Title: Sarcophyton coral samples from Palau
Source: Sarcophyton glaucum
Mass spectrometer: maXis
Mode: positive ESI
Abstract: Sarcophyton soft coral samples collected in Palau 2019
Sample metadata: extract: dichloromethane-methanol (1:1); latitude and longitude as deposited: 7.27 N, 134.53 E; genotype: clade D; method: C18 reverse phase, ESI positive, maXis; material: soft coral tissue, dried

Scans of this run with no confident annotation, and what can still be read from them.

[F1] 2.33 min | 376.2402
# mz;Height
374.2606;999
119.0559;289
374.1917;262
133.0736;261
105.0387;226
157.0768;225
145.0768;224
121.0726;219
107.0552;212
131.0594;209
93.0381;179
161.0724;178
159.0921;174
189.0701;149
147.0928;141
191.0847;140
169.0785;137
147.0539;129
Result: Not annotated.

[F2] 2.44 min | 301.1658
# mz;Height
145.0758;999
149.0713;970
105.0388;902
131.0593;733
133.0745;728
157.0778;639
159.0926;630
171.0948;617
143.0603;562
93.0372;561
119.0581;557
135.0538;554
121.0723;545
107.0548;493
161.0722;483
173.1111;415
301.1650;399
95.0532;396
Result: No confident match or formula.

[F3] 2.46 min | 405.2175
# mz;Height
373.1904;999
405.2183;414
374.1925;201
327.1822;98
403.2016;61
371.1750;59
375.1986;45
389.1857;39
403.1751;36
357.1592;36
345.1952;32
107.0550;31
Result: Losses from the precursor: CH4O to 373.1904. Candidate ion formulas, none certain: C25H29N2O3+, score 0.39.

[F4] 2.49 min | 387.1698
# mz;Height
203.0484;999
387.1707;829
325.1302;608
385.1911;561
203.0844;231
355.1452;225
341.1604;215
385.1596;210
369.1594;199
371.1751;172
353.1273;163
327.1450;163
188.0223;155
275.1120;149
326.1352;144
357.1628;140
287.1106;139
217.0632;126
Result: Losses from the precursor: H2O to 369.1594.

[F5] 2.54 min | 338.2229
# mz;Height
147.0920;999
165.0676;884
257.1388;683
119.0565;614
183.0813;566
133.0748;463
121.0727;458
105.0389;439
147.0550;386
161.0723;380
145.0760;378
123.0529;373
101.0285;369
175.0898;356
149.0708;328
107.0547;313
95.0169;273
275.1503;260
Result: Not annotated.

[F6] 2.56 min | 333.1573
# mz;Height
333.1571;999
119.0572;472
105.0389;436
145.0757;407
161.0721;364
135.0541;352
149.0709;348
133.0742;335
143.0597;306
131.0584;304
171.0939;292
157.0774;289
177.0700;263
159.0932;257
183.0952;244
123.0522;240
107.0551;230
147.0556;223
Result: Not annotated.

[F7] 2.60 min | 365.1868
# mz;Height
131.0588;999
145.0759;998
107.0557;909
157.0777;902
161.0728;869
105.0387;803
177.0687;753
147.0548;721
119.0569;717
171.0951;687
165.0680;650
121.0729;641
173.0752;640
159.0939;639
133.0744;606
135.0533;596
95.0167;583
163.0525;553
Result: Best ion formula, uncertain: C22H25N2O3+. A better scan would help confirm this. Some main peaks are unassigned, so the spectrum may be mixed.

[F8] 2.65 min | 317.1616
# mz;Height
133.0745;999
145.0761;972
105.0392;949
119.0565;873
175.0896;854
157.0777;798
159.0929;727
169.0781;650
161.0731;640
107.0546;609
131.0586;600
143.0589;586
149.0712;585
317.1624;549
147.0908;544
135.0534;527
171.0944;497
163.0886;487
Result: Unknown.

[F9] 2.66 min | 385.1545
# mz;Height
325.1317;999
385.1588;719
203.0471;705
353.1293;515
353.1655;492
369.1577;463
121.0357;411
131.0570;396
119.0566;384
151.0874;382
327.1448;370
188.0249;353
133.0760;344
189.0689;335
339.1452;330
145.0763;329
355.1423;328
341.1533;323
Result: Losses from the precursor: CH2O to 355.1423, C2H4O2 to 325.1317.

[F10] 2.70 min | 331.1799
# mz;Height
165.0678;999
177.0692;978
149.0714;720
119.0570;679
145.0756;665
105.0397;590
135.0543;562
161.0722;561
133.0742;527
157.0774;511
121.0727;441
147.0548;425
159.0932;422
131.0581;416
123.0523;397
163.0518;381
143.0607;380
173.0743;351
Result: Unknown.

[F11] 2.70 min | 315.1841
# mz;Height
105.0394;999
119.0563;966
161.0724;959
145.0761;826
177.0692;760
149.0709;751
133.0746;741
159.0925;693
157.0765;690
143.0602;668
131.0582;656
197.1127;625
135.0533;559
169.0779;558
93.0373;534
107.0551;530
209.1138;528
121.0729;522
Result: Not annotated.

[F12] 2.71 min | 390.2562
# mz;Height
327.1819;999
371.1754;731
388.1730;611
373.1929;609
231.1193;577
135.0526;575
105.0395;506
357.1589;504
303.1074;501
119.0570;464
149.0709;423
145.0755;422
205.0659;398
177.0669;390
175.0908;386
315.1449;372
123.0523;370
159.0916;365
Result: Unknown.

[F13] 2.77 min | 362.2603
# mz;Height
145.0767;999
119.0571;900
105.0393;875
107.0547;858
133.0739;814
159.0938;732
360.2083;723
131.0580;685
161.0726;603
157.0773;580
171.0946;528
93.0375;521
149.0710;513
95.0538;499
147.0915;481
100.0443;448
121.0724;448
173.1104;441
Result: No annotation.

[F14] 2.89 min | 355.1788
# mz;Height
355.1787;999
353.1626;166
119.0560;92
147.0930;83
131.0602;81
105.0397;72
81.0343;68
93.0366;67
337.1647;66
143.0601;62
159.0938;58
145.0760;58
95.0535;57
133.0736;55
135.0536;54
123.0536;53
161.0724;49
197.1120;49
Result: Not annotated.

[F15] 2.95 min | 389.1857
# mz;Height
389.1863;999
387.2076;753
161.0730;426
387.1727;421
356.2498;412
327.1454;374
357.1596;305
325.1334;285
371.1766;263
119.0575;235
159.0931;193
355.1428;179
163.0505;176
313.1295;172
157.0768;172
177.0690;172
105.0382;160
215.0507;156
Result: Losses from the precursor: CH4O to 357.1596.

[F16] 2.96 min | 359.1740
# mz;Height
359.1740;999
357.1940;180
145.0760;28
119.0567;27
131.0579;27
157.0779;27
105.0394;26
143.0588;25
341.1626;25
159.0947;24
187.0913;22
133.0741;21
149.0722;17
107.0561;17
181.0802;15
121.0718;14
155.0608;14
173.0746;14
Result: Losses from the precursor: H2O to 341.1626. Small ions: 155.0608 C10H7N2+.

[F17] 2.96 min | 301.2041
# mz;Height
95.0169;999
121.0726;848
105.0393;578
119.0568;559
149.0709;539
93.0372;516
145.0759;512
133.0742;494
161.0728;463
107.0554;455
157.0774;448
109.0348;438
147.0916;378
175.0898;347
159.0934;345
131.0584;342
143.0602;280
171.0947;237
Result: No confident match or formula.

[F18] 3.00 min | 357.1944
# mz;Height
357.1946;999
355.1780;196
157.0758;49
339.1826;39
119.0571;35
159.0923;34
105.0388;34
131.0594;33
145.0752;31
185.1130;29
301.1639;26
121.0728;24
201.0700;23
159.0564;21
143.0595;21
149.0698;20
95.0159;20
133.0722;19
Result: Losses from the precursor: H2O to 339.1826. Candidate ion formulas, none certain: C17H30N2O4P+, score 0.63. Top candidate: [M+H]+ of C17H29N2O4P.

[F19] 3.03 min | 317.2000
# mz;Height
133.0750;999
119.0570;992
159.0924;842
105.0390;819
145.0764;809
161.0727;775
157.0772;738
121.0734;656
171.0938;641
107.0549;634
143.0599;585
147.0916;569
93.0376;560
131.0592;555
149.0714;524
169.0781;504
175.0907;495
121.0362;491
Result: No annotation.

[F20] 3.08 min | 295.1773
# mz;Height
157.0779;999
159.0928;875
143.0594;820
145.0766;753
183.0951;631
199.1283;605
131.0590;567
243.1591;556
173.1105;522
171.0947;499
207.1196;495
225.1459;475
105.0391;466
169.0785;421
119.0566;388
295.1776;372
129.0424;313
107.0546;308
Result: No annotation.

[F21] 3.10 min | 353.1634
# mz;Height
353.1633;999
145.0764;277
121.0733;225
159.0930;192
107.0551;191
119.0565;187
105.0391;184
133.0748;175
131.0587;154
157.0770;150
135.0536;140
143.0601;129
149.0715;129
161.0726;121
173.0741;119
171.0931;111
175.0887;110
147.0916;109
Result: No annotation.

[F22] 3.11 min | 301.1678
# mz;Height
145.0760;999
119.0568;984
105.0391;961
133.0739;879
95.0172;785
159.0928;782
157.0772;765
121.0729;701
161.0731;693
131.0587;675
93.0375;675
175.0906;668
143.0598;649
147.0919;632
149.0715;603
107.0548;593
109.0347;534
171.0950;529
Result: No confident match or formula.

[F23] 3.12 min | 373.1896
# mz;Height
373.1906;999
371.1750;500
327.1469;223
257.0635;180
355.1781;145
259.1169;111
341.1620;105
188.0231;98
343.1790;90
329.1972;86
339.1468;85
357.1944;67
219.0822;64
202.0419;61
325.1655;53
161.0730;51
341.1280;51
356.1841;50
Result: Losses from the precursor: H2O to 355.1781, CH2O to 343.1790, CH4O to 341.1620, C2H6O to 327.1469.

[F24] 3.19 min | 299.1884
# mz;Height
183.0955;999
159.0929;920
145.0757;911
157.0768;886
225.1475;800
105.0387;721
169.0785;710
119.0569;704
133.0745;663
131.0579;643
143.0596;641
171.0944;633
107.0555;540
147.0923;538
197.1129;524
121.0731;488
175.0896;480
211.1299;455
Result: Unknown.

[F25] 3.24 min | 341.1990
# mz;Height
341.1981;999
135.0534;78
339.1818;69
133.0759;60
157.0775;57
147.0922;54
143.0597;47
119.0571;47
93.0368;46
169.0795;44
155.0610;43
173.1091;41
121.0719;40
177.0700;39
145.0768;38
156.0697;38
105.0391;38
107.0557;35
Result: Small ions: 155.0610 C10H7N2+.
